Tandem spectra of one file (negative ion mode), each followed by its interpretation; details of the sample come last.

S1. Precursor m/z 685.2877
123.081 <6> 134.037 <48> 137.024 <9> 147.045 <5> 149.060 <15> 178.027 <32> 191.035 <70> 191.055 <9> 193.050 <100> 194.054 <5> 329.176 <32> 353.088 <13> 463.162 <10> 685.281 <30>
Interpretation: Tentative composition C36H45O13-. Energy setting: 27.5.
Fragment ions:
- m/z 123.081 C8H11O-
- m/z 134.037 C8H6O2-•
- m/z 147.045 C9H7O2-
- m/z 149.060 C9H9O2-
- m/z 178.027 C9H6O4-•
- m/z 191.035 C10H7O4-
- m/z 193.050 C10H9O4-
- m/z 329.176 C20H25O4-
- m/z 353.088 C16H17O9-
- m/z 463.162 C23H27O10-
- m/z 685.281 C36H45O13- precursor

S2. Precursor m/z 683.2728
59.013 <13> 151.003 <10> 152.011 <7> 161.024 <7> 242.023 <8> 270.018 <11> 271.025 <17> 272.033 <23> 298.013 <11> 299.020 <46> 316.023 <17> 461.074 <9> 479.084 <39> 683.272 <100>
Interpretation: Ranked ion formulas (unconfirmed): C37H39N4O9- (score 0.08, explains 97%). Energy setting: 27.5.

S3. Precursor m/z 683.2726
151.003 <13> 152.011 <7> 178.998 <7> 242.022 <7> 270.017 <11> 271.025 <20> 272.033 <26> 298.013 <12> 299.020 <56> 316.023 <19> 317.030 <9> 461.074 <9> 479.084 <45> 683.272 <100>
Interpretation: Ranked ion formulas (unconfirmed): C37H39N4O9- (score 0.10, explains 97%). Energy setting: 27.5.

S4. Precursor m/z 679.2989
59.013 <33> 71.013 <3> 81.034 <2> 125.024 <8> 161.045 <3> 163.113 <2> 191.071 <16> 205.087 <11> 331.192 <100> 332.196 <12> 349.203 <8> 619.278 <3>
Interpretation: Likely formula C34H48O14 ([M-H]-, ion C34H47O14-). Likely class: Prenol lipids. Energy setting: 27.5.
Fragment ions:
- m/z 191.071 C11H11O3-
- m/z 205.087 C12H13O3-
- m/z 331.192 C20H27O4-
- m/z 349.203 C20H29O5-

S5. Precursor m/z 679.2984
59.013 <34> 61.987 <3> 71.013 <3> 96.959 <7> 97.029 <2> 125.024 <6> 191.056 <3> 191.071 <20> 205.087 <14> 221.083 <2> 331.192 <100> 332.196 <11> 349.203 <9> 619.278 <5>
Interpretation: Likely formula C34H48O14 ([M-H]-, ion C34H47O14-). Likely class: Prenol lipids. Energy setting: 27.5.
Fragment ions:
- m/z 191.071 C11H11O3-
- m/z 205.087 C12H13O3-
- m/z 331.192 C20H27O4-
- m/z 349.203 C20H29O5-
- m/z 619.278 C32H43O12- (loss of C2H4O2)

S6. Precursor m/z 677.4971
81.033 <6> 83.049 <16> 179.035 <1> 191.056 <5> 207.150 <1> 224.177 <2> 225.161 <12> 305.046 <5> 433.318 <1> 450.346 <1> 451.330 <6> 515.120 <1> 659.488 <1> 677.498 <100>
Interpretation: Tentative composition C36H65N6O6-. Energy setting: 27.5.
Fragment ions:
- m/z 81.033 C3H3N3-•
- m/z 179.035 C9H7O4-
- m/z 191.056 C7H11O6-
- m/z 207.150 C12H19N2O-
- m/z 224.177 C12H22N3O-
- m/z 225.161 C12H21N2O2-
- m/z 433.318 C24H41N4O3-
- m/z 450.346 C24H44N5O3-
- m/z 451.330 C24H43N4O4-
- m/z 659.488 C36H63N6O5- (loss of H2O)
- m/z 677.498 C36H65N6O6- precursor

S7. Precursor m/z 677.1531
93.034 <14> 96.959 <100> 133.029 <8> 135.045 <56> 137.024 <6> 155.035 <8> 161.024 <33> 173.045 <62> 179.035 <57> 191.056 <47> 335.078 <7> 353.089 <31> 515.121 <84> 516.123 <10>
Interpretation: Composition C34H29O15-; not identified further. Likely class: Organooxygen compounds. Energy setting: 27.5.
Fragment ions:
- m/z 133.029 C8H5O2-
- m/z 135.045 C8H7O2-
- m/z 155.035 C7H7O4-
- m/z 161.024 C9H5O3-
- m/z 173.045 C7H9O5-
- m/z 179.035 C9H7O4-
- m/z 191.056 C7H11O6-
- m/z 335.078 C16H15O8-
- m/z 353.089 C16H17O9-
- m/z 515.121 C25H23O12-

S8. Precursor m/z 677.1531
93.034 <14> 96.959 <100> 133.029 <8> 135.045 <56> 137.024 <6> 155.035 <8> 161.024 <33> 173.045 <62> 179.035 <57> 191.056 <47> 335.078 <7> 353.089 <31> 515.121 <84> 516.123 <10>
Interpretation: Composition C34H29O15-; not identified further. Likely class: Organooxygen compounds. Energy setting: 27.5.
Fragment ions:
- m/z 133.029 C8H5O2-
- m/z 135.045 C8H7O2-
- m/z 155.035 C7H7O4-
- m/z 161.024 C9H5O3-
- m/z 173.045 C7H9O5-
- m/z 179.035 C9H7O4-
- m/z 191.056 C7H11O6-
- m/z 335.078 C16H15O8-
- m/z 353.089 C16H17O9-
- m/z 515.121 C25H23O12-

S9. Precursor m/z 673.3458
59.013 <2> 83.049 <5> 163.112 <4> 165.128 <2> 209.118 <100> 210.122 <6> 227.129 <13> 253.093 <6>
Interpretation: Probably MGDG 24:4;O4, C33H54O14, as [M-H]-. Energy setting: 27.5.
Fragment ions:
- m/z 209.118 C12H17O3-
- m/z 227.129 C12H19O4-
- m/z 253.093 C9H17O8-

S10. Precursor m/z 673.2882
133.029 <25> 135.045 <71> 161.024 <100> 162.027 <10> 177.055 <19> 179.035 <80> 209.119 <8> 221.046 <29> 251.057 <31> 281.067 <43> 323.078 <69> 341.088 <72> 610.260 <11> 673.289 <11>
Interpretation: Tentative composition C35H45O13-. Energy setting: 27.5.
Fragment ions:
- m/z 133.029 C8H5O2-
- m/z 135.045 C8H7O2-
- m/z 161.024 C9H5O3-
- m/z 177.055 C10H9O3-
- m/z 179.035 C9H7O4-
- m/z 209.119 C12H17O3-
- m/z 221.046 C11H9O5-
- m/z 251.057 C12H11O6-
- m/z 281.067 C13H13O7-
- m/z 323.078 C15H15O8-
- m/z 341.088 C15H17O9-
- m/z 673.289 C35H45O13- precursor

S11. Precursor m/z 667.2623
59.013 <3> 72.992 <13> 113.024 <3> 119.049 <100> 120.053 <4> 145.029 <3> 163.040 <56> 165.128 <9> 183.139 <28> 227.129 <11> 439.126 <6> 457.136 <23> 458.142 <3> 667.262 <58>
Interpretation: Likely formula C32H44O15 ([M-H]-, ion C32H43O15-). Energy setting: 27.5.
Fragment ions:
- m/z 163.040 C9H7O3-
- m/z 165.128 C11H17O-
- m/z 183.139 C11H19O2-
- m/z 227.129 C12H19O4-
- m/z 439.126 C20H23O11-
- m/z 457.136 C20H25O12-
- m/z 667.262 C32H43O15- precursor

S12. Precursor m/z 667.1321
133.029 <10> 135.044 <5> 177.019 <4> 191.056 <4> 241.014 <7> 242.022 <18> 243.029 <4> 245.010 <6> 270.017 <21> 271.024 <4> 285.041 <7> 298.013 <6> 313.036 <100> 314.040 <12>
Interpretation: Tentative composition C32H27O16-. Energy setting: 27.5.
Fragment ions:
- m/z 133.029 C8H5O2-
- m/z 135.044 C8H7O2-
- m/z 177.019 C9H5O4-
- m/z 191.056 C7H11O6-
- m/z 285.041 C15H9O6-
- m/z 313.036 C16H9O7-

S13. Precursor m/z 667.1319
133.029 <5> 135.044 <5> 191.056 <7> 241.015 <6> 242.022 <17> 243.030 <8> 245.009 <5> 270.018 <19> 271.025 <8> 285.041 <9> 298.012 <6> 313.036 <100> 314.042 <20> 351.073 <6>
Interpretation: Tentative composition C32H27O16-. Energy setting: 27.5.
Fragment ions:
- m/z 133.029 C8H5O2-
- m/z 135.044 C8H7O2-
- m/z 191.056 C7H11O6-
- m/z 243.030 C13H7O5-
- m/z 285.041 C15H9O6-
- m/z 313.036 C16H9O7-
- m/z 351.073 C16H15O9-

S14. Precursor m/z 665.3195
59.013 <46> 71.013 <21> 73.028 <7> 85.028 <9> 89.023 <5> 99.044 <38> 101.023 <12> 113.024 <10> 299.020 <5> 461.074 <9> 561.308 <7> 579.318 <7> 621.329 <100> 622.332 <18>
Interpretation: Likely formula C34H50O13 ([M-H]-, ion C34H49O13-). Energy setting: 27.5.

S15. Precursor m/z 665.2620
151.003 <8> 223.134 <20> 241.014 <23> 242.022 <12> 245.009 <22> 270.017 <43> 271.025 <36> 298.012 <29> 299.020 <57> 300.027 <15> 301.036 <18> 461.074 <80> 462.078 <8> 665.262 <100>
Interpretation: Ranked ion formulas (unconfirmed): C37H37N4O8- (score 0.10, explains 97%). Energy setting: 27.5.

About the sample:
Organism listed for the study: Solidago canadensis
Mass spectrometer: Q Exactive
Dataset: Reference metabolome of Solidago canadensis, several tissues, redundant spectra removed
